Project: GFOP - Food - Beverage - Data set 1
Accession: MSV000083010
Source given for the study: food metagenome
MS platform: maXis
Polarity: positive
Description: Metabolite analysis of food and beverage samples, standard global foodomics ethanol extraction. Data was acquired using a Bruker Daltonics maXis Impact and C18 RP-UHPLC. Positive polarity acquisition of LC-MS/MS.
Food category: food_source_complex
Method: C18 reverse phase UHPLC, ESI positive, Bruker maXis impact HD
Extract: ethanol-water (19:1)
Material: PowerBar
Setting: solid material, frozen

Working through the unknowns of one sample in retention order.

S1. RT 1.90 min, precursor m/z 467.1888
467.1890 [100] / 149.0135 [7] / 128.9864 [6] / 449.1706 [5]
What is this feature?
Ion formula probably C21H32NaO10+. A better scan would help confirm this.

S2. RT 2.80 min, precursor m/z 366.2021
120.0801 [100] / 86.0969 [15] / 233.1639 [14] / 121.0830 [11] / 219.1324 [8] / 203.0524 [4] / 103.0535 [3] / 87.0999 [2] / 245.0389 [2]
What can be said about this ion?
Likely formula C18H27N3O5 ([M+H]+, ion C18H28N3O5+).
Possible structures for C18H27N3O5 [M+H]+ (probability): Phe-Leu-Ser, CC(C)CC(NC(=O)C(N)Cc1ccccc1)C(=O)NC(CO)C(=O)O (7%); Phe-Ile-Ser, CCC(C)C(NC(=O)C(N)Cc1ccccc1)C(=O)NC(CO)C(=O)O (5%); other (88%)
Annotated peaks: m/z 86.0969 C5H12N+; m/z 120.0801 C8H10N+; m/z 219.1324 C9H19N2O4+; m/z 233.1639 C14H21N2O+

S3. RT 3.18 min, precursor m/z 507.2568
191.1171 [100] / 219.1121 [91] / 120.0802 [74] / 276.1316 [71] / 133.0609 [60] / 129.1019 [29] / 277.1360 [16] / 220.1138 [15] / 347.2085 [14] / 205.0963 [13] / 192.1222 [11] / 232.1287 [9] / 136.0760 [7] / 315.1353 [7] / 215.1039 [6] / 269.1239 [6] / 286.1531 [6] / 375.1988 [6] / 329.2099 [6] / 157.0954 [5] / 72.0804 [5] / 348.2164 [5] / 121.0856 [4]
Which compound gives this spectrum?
Ion formula probably C23H35N6O7+. Another ion of the same compound would help confirm this.
Annotated peaks: m/z 72.0804 C4H10N+; m/z 120.0802 C8H10N+; m/z 129.1019 C6H13N2O+; m/z 133.0609 C4H9N2O3+; m/z 136.0760 C8H10NO+; m/z 191.1171 C11H15N2O+; m/z 205.0963 C11H13N2O2+; m/z 219.1121 C12H15N2O2+; m/z 232.1287 C9H18N3O4+; m/z 269.1239 C11H17N4O4+

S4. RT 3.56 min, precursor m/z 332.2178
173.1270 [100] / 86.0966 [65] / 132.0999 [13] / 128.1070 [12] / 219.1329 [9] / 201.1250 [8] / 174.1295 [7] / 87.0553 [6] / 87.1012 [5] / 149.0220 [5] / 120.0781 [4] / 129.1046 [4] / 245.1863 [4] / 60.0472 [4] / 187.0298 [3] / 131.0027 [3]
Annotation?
Tentatively Ser-Ile-Leu, CCC(C)C(NC(=O)C(N)CO)C(=O)NC(CC(C)C)C(=O)O or a related isomer (C15H29N3O5, [M+H]+).
Possible structures for C15H29N3O5 [M+H]+ (probability): Ser-Ile-Ile, CCC(C)C(NC(=O)C(NC(=O)C(N)CO)C(C)CC)C(=O)O (16%); Ser-Ile-Leu, CCC(C)C(NC(=O)C(N)CO)C(=O)NC(CC(C)C)C(=O)O (10%); Ser-Leu-Leu, CC(C)CC(NC(=O)C(CC(C)C)NC(=O)C(N)CO)C(=O)O (4%); Ser-Leu-Ile, CCC(C)C(NC(=O)C(CC(C)C)NC(=O)C(N)CO)C(=O)O (4%); other (66%)
Annotated peaks: m/z 86.0966 C5H12N+; m/z 87.0553 C3H7N2O+; m/z 128.1070 C7H14NO+; m/z 132.0999 C6H14NO2+; m/z 149.0220 C8H5O3+; m/z 173.1270 C8H17N2O2+; m/z 219.1329 C9H19N2O4+

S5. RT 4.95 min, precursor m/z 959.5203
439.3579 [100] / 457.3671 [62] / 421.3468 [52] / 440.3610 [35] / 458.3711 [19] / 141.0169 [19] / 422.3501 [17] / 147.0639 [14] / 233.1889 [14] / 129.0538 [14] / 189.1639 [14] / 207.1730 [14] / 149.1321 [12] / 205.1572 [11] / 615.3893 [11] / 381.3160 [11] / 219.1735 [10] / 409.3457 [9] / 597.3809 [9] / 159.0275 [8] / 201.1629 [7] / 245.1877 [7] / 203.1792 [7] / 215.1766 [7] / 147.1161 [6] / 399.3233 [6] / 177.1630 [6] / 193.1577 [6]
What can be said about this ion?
Tentatively CC1OC(OC2C(OC3C(OC4CCC5(C)C(CCC6(C)C5CC=C5C7CC(C)(CO)CC(O)C7(C)CCC56C)C4(C)CO)OC(C(=O)O)C(O)C3O)OC(CO)C(O)C2O)C(O)C(O)C1O or a related isomer (C48H78O19, [M+H]+).
Possible structures for C48H78O19 [M+H]+ (probability): CC1OC(OC2C(OC3C(OC4CCC5(C)C(CCC6(C)C5CC=C5C7CC(C)(CO)CC(O)C7(C)CCC56C)C4(C)CO)OC(C(=O)O)C(O)C3O)OC(CO)C(O)C2O)C(O)C(O)C1O (26%); soyasaponin A3, CC1OC(OC2C(OC3C(OC4CCC5(C)C(CCC6(C)C5CC=C5C7CC(C)(C)C(O)C(O)C7(C)CCC56C)C4(C)CO)OC(C(=O)O)C(O)C3O)OC(CO)C(O)C2O)C(O)C(O)C1O (11%); CC1OC(OC2C(OC3C(OC4CCC5(C)C(CCC6(C)C5CC=C5C7CC(C)(CO)C(C)C(O)C7(C)CCC56C)C4CO)OC(C(=O)O)C(O)C3O)OC(CO)C(O)C2O)C(O)C(O)C1O (5%); other (58%)
Annotated peaks: m/z 129.0538 C6H9O3+; m/z 141.0169 C6H5O4+; m/z 147.0639 C6H11O4+; m/z 147.1161 C11H15+; m/z 149.1321 C11H17+; m/z 159.0275 C6H7O5+; m/z 177.1630 C13H21+; m/z 189.1639 C14H21+; m/z 193.1577 C13H21O+; m/z 201.1629 C15H21+; m/z 203.1792 C15H23+; m/z 205.1572 C14H21O+; m/z 207.1730 C14H23O+; m/z 215.1766 C16H23+; m/z 219.1735 C15H23O+; m/z 233.1889 C16H25O+; m/z 245.1877 C17H25O+; m/z 381.3160 C27H41O+; m/z 399.3233 C27H43O2+; m/z 409.3457 C29H45O+; m/z 439.3579 C30H47O2+; m/z 457.3671 C30H49O3+

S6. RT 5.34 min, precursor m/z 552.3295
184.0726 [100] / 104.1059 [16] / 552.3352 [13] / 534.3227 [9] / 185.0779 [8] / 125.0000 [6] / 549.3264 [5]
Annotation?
Tentatively the lipid LPC 18:2;O2 (C26H50NO9P, [M+H]+).
Annotated peaks: m/z 104.1059 C5H14NO+; m/z 125.0000 C2H6O4P+; m/z 184.0726 C5H15NO4P+; m/z 534.3227 C26H49NO8P+ (loss of H2O)

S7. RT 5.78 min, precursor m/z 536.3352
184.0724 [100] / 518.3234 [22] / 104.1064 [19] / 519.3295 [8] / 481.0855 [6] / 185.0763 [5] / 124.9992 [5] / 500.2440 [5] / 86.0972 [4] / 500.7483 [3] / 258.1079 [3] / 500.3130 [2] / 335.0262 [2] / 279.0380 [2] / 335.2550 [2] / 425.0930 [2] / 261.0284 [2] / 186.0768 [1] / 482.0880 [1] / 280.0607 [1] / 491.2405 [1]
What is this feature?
Tentatively the lipid LPC 18:2;O (C26H50NO8P, [M+H]+).
Annotated peaks: m/z 104.1064 C5H14NO+; m/z 124.9992 C2H6O4P+; m/z 184.0724 C5H15NO4P+; m/z 518.3234 C26H49NO7P+ (loss of H2O)

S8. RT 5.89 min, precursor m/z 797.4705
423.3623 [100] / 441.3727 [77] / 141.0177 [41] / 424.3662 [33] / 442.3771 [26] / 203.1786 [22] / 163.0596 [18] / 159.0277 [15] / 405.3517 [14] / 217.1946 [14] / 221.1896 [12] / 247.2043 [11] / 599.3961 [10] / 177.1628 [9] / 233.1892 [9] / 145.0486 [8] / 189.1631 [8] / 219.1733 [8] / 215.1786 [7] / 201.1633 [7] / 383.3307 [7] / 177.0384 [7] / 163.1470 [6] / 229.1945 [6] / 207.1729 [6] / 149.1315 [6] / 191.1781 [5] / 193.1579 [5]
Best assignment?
Tentatively Soyasaponin III, CC1(C)CC(O)C2(C)CCC3(C)C(=CCC4C5(C)CCC(OC6OC(C(=O)O)C(O)C(O)C6OC6OC(CO)C(O)C(O)C6O)C(C)(CO)C5CCC43C)C2C1 or a related isomer (C42H68O14, [M+H]+).
Possible structures for C42H68O14 [M+H]+ (probability): Soyasaponin III, CC1(C)CC(O)C2(C)CCC3(C)C(=CCC4C5(C)CCC(OC6OC(C(=O)O)C(O)C(O)C6OC6OC(CO)C(O)C(O)C6O)C(C)(CO)C5CCC43C)C2C1 (69%); CC1(C)CC2C3=CCC4C5(C)CCC(OC6OC(C(=O)O)C(O)C(O)C6OC6OC(CO)C(O)C(O)C6O)C(C)(CO)C5CCC4(C)C3(C)CCC2(C)CC1O (7%); other (24%)
Annotated peaks: m/z 141.0177 C6H5O4+; m/z 145.0486 C6H9O4+; m/z 149.1315 C11H17+; m/z 159.0277 C6H7O5+; m/z 163.0596 C6H11O5+; m/z 163.1470 C12H19+; m/z 177.0384 C6H9O6+; m/z 177.1628 C13H21+; m/z 189.1631 C14H21+; m/z 191.1781 C14H23+; m/z 193.1579 C13H21O+; m/z 201.1633 C15H21+; m/z 203.1786 C15H23+; m/z 207.1729 C14H23O+; m/z 215.1786 C16H23+; m/z 217.1946 C16H25+; m/z 219.1733 C15H23O+; m/z 221.1896 C15H25O+; m/z 229.1945 C17H25+; m/z 233.1892 C16H25O+; m/z 247.2043 C17H27O+; m/z 383.3307 C27H43O+; m/z 423.3623 C30H47O+; m/z 441.3727 C30H49O2+

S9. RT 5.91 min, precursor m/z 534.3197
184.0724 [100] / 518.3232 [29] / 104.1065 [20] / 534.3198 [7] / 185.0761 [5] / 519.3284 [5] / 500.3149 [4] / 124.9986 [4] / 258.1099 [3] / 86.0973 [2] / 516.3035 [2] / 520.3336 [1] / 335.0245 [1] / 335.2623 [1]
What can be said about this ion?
Tentatively the lipid PC 18:2 (C26H48NO8P, [M+H]+). A better scan would help confirm this.
Annotated peaks: m/z 104.1065 C5H14NO+; m/z 184.0724 C5H15NO4P+; m/z 534.3198 C26H49NO8P+ (precursor)

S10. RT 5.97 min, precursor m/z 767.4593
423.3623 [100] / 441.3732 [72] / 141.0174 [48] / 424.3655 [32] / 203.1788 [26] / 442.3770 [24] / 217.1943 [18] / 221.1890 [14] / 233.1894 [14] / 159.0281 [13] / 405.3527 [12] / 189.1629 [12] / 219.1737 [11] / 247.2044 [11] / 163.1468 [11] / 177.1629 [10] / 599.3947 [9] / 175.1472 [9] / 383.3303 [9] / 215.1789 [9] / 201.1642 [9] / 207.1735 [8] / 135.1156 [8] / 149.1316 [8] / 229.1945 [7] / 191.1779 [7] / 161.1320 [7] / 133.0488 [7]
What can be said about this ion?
Likely Soyasaponin IV, CC1(C)CC(O)C2(C)CCC3(C)C(=CCC4C5(C)CCC(OC6OC(C(=O)O)C(O)C(O)C6OC6OCC(O)C(O)C6O)C(C)(CO)C5CCC43C)C2C1 or a close isomer (C41H66O13, [M+H]+).
Possible structures for C41H66O13 [M+H]+ (probability): Soyasaponin IV, CC1(C)CC(O)C2(C)CCC3(C)C(=CCC4C5(C)CCC(OC6OC(C(=O)O)C(O)C(O)C6OC6OCC(O)C(O)C6O)C(C)(CO)C5CCC43C)C2C1 (31%); CC1(C)CC(O)C2(C)CCC3(C)C(=CCC4C5(C)CCC(OC6OC(C(=O)O)C(O)C(O)C6OC6OC(CO)C(O)C6O)C(C)(CO)C5CCC43C)C2C1 (5%); other (64%)
Annotated peaks: m/z 133.0488 C5H9O4+; m/z 135.1156 C10H15+; m/z 141.0174 C6H5O4+; m/z 149.1316 C11H17+; m/z 159.0281 C6H7O5+; m/z 161.1320 C12H17+; m/z 163.1468 C12H19+; m/z 175.1472 C13H19+; m/z 177.1629 C13H21+; m/z 189.1629 C14H21+; m/z 191.1779 C14H23+; m/z 201.1642 C15H21+; m/z 203.1788 C15H23+; m/z 207.1735 C14H23O+; m/z 215.1789 C16H23+; m/z 217.1943 C16H25+; m/z 219.1737 C15H23O+; m/z 221.1890 C15H25O+; m/z 229.1945 C17H25+; m/z 233.1894 C16H25O+; m/z 247.2044 C17H27O+; m/z 383.3303 C27H43O+; m/z 423.3623 C30H47O+; m/z 441.3732 C30H49O2+

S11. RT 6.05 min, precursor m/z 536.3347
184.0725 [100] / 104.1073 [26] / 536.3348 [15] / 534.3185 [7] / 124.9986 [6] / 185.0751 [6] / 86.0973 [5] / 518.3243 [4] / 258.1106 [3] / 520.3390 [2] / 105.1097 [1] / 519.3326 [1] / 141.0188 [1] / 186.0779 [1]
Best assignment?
Tentatively the lipid LPC 18:2;O (C26H50NO8P, [M+H]+).
Annotated peaks: m/z 86.0973 C5H12N+; m/z 104.1073 C5H14NO+; m/z 124.9986 C2H6O4P+; m/z 184.0725 C5H15NO4P+; m/z 536.3348 C26H51NO8P+ (precursor)

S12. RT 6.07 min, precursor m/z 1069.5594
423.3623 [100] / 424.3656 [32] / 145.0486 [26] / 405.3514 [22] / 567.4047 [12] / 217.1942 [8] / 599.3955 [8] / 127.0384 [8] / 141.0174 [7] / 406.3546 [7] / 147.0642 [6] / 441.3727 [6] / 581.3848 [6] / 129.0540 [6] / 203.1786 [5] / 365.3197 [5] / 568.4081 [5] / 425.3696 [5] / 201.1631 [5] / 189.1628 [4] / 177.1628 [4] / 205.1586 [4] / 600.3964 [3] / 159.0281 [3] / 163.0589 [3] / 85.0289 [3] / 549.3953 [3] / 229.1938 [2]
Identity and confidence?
Likely Soyasaponin bg, CC1=C(O)C(=O)CC(OC2CC(C)(C)CC3C4=CCC5C6(C)CCC(OC7OC(C(=O)O)C(O)C(O)C7OC7OC(CO)C(O)C(O)C7OC7OC(C)C(O)C(O)C7O)C(C)(CO)C6CCC5(C)C4(C)CCC23C)O1 or a close isomer (C54H84O21, [M+H]+).
Possible structures for C54H84O21 [M+H]+ (probability): Soyasaponin bg, CC1=C(O)C(=O)CC(OC2CC(C)(C)CC3C4=CCC5C6(C)CCC(OC7OC(C(=O)O)C(O)C(O)C7OC7OC(CO)C(O)C(O)C7OC7OC(C)C(O)C(O)C7O)C(C)(CO)C6CCC5(C)C4(C)CCC23C)O1 (72%); other (28%)
Annotated peaks: m/z 127.0384 C6H7O3+; m/z 129.0540 C6H9O3+; m/z 141.0174 C6H5O4+; m/z 145.0486 C6H9O4+; m/z 147.0642 C6H11O4+; m/z 201.1631 C15H21+; m/z 203.1786 C15H23+; m/z 217.1942 C16H25+; m/z 365.3197 C27H41+; m/z 405.3514 C30H45+; m/z 423.3623 C30H47O+; m/z 441.3727 C30H49O2+

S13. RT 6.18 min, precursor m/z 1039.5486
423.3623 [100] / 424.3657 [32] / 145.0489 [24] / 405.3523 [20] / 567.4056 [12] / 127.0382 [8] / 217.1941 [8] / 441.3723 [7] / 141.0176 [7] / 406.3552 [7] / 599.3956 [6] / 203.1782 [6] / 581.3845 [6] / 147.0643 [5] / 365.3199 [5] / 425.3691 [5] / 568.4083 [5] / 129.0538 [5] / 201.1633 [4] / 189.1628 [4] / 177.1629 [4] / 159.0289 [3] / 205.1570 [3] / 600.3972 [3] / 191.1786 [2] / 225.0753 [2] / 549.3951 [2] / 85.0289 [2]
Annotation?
Likely 3-Rha(1-2)Ara(1-2)GluA-22-DDMP Soyasaponenol B (NMR), CC1=C(O)C(=O)CC(OC2CC(C)(C)CC3C4=CCC5C6(C)CCC(OC7OC(C(=O)O)C(O)C(O)C7OC7OCC(O)C(O)C7OC7OC(C)C(O)C(O)C7O)C(C)(CO)C6CCC5(C)C4(C)CCC23C)O1 or a close isomer (C53H82O20, [M+H]+). Class: Organooxygen compounds.
Possible structures for C53H82O20 [M+H]+ (probability): 3-Rha(1-2)Ara(1-2)GluA-22-DDMP Soyasaponenol B (NMR), CC1=C(O)C(=O)CC(OC2CC(C)(C)CC3C4=CCC5C6(C)CCC(OC7OC(C(=O)O)C(O)C(O)C7OC7OCC(O)C(O)C7OC7OC(C)C(O)C(O)C7O)C(C)(CO)C6CCC5(C)C4(C)CCC23C)O1 (80%); other (20%)
Annotated peaks: m/z 127.0382 C6H7O3+; m/z 129.0538 C6H9O3+; m/z 141.0176 C6H5O4+; m/z 145.0489 C6H9O4+; m/z 147.0643 C6H11O4+; m/z 201.1633 C15H21+; m/z 203.1782 C15H23+; m/z 217.1941 C16H25+; m/z 365.3199 C27H41+; m/z 423.3623 C30H47O+; m/z 441.3723 C30H49O2+

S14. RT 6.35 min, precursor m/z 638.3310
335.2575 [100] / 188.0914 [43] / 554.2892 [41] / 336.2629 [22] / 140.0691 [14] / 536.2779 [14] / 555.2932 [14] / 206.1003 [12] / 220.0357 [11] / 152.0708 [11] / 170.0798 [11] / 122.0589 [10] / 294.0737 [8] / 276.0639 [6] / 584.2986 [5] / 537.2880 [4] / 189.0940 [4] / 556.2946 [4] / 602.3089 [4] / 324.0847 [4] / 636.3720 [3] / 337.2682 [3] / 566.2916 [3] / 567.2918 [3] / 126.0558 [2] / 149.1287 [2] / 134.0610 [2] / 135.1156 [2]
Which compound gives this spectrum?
Tentatively Hexosyl LPE 18:3, CCC=CCC=CCC=CCCCCCCCC(=O)OC(CO)COP(=O)(O)OCCNC1OC(CO)C(O)C(O)C1O or a related isomer (C29H52NO12P, [M+H]+).
Possible structures for C29H52NO12P [M+H]+ (probability): Hexosyl LPE 18:3, CCC=CCC=CCC=CCCCCCCCC(=O)OC(CO)COP(=O)(O)OCCNC1OC(CO)C(O)C(O)C1O (19%); CCC=CCC=CCC=CCCCCCCCC(=O)OCC(O)COP(=O)(O)OCCNCC1(O)OCC(O)C(O)C1O (in silico) (7%); CCC=CCC=CCC=CCCCCCCCC(=O)OC(CO)COP(=O)(O)OCCNCC1(O)OCC(O)C(O)C1O (in silico) (4%); other (70%)
Annotated peaks: m/z 122.0589 C7H8NO+; m/z 140.0691 C7H10NO2+; m/z 152.0708 C8H10NO2+; m/z 170.0798 C8H12NO3+; m/z 188.0914 C8H14NO4+; m/z 206.1003 C8H16NO5+; m/z 220.0357 C7H11NO5P+; m/z 335.2575 C21H35O3+; m/z 584.2986 C29H47NO9P+ (loss of 3 H2O); m/z 602.3089 C29H49NO10P+ (loss of 2 H2O)

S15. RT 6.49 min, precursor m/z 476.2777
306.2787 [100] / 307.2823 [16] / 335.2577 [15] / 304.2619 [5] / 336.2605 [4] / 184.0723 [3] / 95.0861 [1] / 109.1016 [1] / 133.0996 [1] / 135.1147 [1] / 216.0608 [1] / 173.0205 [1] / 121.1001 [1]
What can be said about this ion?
Probably LPE 18:3, C23H42NO7P, as [M+H]+. A better scan would help confirm this.
Annotated peaks: m/z 304.2619 C20H34NO+; m/z 306.2787 C20H36NO+; m/z 335.2577 C21H35O3+

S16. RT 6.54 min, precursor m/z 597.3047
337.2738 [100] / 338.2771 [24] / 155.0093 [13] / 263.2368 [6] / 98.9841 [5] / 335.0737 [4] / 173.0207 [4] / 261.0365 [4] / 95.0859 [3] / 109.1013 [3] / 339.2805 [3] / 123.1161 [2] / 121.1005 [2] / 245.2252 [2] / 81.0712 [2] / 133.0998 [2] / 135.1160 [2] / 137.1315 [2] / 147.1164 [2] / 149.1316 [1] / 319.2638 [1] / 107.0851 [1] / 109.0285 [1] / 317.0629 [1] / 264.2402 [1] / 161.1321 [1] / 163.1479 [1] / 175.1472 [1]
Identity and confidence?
Tentatively the lipid LPI 18:2 (C27H49O12P, [M+H]+). A better scan would help confirm this.
Annotated peaks: m/z 98.9841 H4O4P+; m/z 155.0093 C3H8O5P+; m/z 173.0207 C3H10O6P+; m/z 263.2368 C18H31O+; m/z 335.0737 C9H20O11P+; m/z 337.2738 C21H37O3+

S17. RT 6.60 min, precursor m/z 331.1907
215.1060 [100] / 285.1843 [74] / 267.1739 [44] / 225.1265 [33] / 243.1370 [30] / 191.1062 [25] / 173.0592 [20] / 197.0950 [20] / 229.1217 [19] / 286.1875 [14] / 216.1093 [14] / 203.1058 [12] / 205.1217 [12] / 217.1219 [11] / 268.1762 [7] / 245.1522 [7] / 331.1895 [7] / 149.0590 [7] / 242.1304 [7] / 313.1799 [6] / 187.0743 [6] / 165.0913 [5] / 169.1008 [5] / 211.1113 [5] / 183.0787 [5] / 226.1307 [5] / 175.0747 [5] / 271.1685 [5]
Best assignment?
[M+H]+ of C20H26O4; best candidate, uncertain: Carnosol, CC(C)c1cc2c(c(O)c1O)C13CCCC(C)(C)C1CC2OC3=O.
Possible structures for C20H26O4 [M+H]+ (probability): Carnosol, CC(C)c1cc2c(c(O)c1O)C13CCCC(C)(C)C1CC2OC3=O (64%); CC(C)c1cc2c(c(O)c1O)C1C3CCC(C)(C)C1CC2OC3=O (5%); CC(C)c1cc(O)c2c(c1O)C1CC3C(C)(C)CCCC23C(=O)O1 (4%); CC(C)C1=CC(=O)C2=C(CCC3C(C)(C)CCCC23C(=O)O)C1=O (3%); other (24%)
Annotated peaks: m/z 149.0590 C9H9O2+; m/z 165.0913 C10H13O2+; m/z 169.1008 C13H13+; m/z 173.0592 C11H9O2+; m/z 175.0747 C11H11O2+; m/z 183.0787 C13H11O+; m/z 187.0743 C12H11O2+; m/z 191.1062 C12H15O2+; m/z 197.0950 C14H13O+; m/z 203.1058 C13H15O2+; m/z 205.1217 C13H17O2+; m/z 211.1113 C15H15O+; m/z 215.1060 C14H15O2+; m/z 217.1219 C14H17O2+; m/z 225.1265 C16H17O+; m/z 229.1217 C15H17O2+; m/z 243.1370 C16H19O2+ (loss of C4H8O2); m/z 245.1522 C16H21O2+ (loss of C4H6O2); m/z 267.1739 C19H23O+ (loss of CH2O2 + H2O); m/z 271.1685 C18H23O2+ (loss of C2H4O2); m/z 285.1843 C19H25O2+ (loss of CH2O2); m/z 313.1799 C20H25O3+ (loss of H2O); m/z 331.1895 C20H27O4+ (precursor)

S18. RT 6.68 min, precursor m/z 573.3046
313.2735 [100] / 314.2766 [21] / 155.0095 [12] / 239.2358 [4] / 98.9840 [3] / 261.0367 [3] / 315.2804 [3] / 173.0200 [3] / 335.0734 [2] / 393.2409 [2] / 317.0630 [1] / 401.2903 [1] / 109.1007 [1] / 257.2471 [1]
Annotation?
Probably LPI 16:0, C25H49O12P, as [M+H]+.
Annotated peaks: m/z 155.0095 C3H8O5P+; m/z 313.2735 C19H37O3+

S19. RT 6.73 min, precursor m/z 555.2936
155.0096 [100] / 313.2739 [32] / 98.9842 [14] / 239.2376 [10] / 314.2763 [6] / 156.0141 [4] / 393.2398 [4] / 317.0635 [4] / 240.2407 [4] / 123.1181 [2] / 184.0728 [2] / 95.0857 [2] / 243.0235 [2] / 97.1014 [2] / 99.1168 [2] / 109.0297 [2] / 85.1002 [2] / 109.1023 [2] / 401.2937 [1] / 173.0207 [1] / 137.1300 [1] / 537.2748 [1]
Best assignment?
Probably LPI 16:0, C25H49O12P, as [M+H-H2O]+.
Annotated peaks: m/z 98.9842 H4O4P+; m/z 155.0096 C3H8O5P+; m/z 239.2376 C16H31O+; m/z 313.2739 C19H37O3+; m/z 317.0635 C9H18O10P+; m/z 393.2398 C19H38O6P+
